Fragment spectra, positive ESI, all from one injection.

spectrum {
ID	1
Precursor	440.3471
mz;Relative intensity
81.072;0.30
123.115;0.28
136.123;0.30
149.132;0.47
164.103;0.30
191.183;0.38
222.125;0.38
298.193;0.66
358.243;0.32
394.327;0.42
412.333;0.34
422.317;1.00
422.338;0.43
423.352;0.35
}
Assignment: Mass differences fit H2O to 422.338. Candidate ion formulas, none certain: C24H46N3O4+ 0.14. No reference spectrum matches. RT 3.6 min.

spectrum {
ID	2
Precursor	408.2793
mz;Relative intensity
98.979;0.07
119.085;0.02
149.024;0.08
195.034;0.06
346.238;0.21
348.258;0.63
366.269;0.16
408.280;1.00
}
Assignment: Mass differences fit C2H2O to 366.269, C2H4O2 to 348.258. No confident formula. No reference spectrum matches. RT 3.6 min.

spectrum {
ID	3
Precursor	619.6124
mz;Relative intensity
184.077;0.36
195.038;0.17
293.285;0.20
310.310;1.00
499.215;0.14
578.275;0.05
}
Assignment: Possibly a dimer of the ion at 310.310. Candidate ion formulas, none certain: C40H79N2O2+ 0.29. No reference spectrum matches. RT 3.6 min.

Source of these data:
Organism listed for the study: Homo sapiens/Rattus norvegicus
This injection: method: QTOF positive mode
Title: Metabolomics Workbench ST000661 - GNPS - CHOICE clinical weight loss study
